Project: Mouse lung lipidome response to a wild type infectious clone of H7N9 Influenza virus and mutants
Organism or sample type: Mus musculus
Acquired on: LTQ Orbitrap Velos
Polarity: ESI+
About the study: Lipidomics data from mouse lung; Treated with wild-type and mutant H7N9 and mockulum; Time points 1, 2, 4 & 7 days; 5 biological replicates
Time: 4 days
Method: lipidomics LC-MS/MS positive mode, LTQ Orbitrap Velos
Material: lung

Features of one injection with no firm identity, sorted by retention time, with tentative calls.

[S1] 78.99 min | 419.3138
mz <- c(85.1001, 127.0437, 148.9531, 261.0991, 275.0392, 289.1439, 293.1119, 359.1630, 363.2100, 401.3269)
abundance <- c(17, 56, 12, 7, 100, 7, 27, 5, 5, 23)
Ion formula probably C26H43O4+. A better scan would help confirm this. Much of the strong signal is not assigned to this ion.

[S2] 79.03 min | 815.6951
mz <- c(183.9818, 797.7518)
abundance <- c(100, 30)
Ion formula probably C47H96N2O6P+. A better scan would help confirm this. Much of the strong signal is not assigned to this ion.

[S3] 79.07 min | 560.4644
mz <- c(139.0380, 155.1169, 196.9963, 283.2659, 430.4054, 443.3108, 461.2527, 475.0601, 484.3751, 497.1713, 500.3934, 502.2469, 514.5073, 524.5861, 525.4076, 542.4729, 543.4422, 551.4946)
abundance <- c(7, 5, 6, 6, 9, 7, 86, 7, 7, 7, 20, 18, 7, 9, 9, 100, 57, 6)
Composition C35H62NO4+; not identified further. A better scan would help confirm this. Much of the strong signal is not assigned to this ion.

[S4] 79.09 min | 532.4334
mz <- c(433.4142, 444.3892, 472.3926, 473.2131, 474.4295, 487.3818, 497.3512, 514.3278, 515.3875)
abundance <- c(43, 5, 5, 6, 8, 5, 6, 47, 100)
Ion formula probably C33H58NO4+. A better scan would help confirm this. Much of the strong signal is not assigned to this ion.

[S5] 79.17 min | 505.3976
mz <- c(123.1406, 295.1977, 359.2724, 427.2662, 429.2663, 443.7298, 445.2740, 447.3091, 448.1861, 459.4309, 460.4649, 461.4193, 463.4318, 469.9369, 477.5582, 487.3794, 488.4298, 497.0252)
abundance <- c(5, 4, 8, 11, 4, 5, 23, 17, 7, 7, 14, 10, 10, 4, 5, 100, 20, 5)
Ion formula probably C30H53N2O4+. A better scan would help confirm this. Much of the strong signal is not assigned to this ion.

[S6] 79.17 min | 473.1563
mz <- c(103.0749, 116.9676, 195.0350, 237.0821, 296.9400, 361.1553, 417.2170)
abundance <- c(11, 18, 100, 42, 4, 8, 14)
Formula candidates: C20H29N2O9S+, score 0.10. Low-mass fragments fit 103.0749 C5H11O2+.

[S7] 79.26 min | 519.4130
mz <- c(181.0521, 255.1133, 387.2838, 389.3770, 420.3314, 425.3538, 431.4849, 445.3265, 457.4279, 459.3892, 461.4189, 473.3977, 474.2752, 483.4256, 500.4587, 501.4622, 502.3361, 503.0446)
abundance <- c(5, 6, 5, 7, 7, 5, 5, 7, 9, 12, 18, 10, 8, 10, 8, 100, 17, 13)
Ion formula probably C31H55N2O4+. A better scan would help confirm this. Much of the strong signal is not assigned to this ion.

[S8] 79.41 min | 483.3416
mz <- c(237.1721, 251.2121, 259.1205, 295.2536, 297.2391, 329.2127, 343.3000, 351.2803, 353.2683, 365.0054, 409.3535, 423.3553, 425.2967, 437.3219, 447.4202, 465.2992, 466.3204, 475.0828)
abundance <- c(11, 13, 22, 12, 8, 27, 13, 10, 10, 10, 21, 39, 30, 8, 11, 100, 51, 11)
Composition C29H48NaO4+; not identified further. This ion alone may not settle the call.
